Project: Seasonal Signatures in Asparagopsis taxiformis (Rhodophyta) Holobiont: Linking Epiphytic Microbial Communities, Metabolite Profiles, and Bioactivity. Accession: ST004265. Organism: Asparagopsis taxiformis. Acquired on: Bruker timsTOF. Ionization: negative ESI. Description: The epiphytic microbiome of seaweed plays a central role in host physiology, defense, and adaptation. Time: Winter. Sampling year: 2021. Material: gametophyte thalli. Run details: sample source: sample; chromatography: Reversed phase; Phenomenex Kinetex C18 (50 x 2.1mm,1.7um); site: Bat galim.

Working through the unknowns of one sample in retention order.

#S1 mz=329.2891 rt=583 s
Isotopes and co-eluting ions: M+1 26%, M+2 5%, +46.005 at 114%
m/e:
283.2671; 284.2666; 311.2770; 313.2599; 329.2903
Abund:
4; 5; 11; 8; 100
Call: Tentative composition C20H41OS-. This scan alone may not settle the call.

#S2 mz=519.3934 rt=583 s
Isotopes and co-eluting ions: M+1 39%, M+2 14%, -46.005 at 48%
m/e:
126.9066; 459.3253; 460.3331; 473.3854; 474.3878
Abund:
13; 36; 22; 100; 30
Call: Tentative composition C28H55O8-. This scan alone may not settle the call. Some main peaks are unassigned, so the spectrum may be mixed.

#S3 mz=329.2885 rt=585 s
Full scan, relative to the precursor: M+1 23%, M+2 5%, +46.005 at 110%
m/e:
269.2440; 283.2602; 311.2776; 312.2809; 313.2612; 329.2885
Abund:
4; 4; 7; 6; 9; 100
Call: Tentative composition C20H41OS-. This scan alone may not settle the call.

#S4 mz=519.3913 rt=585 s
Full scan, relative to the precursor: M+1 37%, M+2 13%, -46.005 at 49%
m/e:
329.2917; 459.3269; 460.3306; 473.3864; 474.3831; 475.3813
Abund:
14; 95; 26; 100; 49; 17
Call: Tentative composition C28H55O8-. This scan alone may not settle the call. Some main peaks are unassigned, so the spectrum may be mixed.

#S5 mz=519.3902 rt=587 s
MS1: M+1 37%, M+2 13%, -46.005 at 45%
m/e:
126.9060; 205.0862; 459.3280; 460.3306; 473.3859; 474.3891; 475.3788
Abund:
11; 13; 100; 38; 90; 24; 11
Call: Tentative composition C28H55O8-. This scan alone may not settle the call. Some main peaks are unassigned, so the spectrum may be mixed.

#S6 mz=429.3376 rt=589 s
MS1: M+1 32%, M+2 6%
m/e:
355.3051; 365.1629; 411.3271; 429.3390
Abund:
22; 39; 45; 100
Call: Likely formula C28H46O3 ([M-H]-, ion C28H45O3-).

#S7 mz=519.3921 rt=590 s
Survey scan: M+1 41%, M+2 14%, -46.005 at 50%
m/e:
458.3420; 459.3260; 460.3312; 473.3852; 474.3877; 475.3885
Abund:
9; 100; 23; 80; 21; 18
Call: Tentative composition C28H55O8-. This scan alone may not settle the call. Some main peaks are unassigned, so the spectrum may be mixed.

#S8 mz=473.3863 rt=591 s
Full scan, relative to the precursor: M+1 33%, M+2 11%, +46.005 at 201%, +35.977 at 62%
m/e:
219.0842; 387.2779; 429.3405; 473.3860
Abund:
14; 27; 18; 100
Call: Tentative composition C27H53O6-. This ion alone may not settle the call.

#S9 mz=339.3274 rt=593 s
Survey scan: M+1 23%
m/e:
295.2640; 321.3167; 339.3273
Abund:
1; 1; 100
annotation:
C19H35O2- (C3H8 lost); C22H41O- (H2O lost); precursor
Call: Likely formula C22H44O2 ([M-H]-, ion C22H43O2-). This scan alone may not settle the call. Confidence 0.78.
Ranked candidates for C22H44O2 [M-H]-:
- 0.39 behenic-acid, CCCCCCCCCCCCCCCCCCCCCC(=O)O
- 0.61 none of these

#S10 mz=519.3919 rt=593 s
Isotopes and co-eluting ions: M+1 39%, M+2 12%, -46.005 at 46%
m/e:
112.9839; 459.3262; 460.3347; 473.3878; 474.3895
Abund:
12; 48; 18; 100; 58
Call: Ion formula C28H55O8-; adduct and structure open. This scan alone may not settle the call.

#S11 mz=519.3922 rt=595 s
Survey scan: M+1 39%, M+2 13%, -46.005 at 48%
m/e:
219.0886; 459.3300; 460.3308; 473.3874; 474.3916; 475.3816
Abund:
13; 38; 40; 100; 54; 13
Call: Ion formula C28H55O8-; adduct and structure open. This scan alone may not settle the call.

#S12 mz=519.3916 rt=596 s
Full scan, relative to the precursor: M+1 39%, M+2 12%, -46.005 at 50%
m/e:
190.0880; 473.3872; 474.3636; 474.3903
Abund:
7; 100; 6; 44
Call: Tentative composition C28H55O8-. This scan alone may not settle the call.

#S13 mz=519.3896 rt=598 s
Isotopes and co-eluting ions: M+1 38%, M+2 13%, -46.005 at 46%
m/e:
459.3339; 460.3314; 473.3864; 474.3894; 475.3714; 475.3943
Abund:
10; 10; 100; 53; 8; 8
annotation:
C25H47O7- (C3H8O lost); -; C27H53O6- (CH2O2 lost); -; -; -
Call: Ion formula C28H55O8-; adduct and structure open. This scan alone may not settle the call. Confidence 0.92.

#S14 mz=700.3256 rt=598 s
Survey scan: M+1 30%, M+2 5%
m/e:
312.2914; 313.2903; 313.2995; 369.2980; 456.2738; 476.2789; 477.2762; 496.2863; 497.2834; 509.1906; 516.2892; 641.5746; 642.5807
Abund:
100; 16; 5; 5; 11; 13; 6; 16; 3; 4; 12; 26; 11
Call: Unknown.

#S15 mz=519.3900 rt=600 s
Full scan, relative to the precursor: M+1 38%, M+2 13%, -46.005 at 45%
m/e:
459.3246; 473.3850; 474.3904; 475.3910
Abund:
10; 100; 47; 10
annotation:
-; C27H53O6- (CH2O2 lost); -; -
Call: Ion formula C28H55O8-; adduct and structure open. This scan alone may not settle the call. Confidence 0.92.

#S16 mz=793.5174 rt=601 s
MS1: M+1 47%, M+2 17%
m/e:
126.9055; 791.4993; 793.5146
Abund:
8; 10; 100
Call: Tentative composition C41H77O12S-. This scan alone may not settle the call.

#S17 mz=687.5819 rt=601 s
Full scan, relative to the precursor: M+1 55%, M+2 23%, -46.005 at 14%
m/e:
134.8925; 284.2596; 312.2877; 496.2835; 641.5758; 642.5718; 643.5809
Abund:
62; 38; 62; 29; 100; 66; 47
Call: Tentative composition C40H79O8-. This scan alone may not settle the call. Some main peaks are unassigned, so the spectrum may be mixed.

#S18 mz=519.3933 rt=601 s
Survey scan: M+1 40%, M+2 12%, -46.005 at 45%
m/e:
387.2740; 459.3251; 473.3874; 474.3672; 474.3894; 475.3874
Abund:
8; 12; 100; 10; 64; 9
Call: Ion formula C28H55O8-; adduct and structure open. This scan alone may not settle the call.

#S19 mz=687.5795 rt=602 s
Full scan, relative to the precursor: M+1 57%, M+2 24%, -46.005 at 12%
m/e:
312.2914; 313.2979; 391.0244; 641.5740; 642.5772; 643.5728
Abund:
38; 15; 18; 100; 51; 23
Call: Reads as inorganic or metal-containing ion. Confidence 0.80.

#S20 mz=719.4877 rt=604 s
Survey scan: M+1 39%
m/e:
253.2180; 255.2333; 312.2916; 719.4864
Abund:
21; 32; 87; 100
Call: Ion formula C38H72O10P-; adduct and structure open. This scan alone may not settle the call.

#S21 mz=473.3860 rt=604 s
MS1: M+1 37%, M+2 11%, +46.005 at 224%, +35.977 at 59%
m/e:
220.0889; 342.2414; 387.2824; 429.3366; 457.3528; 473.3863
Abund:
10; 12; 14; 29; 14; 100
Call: Tentative composition C27H53O6-. This ion alone may not settle the call.

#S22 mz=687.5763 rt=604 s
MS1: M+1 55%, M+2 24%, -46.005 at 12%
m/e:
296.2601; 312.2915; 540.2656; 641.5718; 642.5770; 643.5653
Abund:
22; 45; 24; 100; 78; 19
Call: Reads as inorganic or metal-containing ion. Confidence 0.80.

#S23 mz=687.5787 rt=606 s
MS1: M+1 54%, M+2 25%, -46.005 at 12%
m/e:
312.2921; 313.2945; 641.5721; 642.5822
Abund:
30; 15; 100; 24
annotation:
-; -; C39H77O6- (CH2O2 lost); -
Call: Tentative composition C40H79O8-. This scan alone may not settle the call. Confidence 0.82.

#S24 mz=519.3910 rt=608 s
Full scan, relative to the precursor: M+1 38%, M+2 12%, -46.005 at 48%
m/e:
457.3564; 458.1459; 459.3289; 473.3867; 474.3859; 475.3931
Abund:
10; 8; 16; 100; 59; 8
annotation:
-; -; -; C27H53O6- (CH2O2 lost); -; -
Call: Ion formula C28H55O8-; adduct and structure open. This scan alone may not settle the call. Confidence 0.95.

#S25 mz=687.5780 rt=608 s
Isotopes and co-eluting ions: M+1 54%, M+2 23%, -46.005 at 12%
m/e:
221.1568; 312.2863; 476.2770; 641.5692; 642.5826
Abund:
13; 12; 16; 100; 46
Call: Tentative composition C40H79O8-. This scan alone may not settle the call.
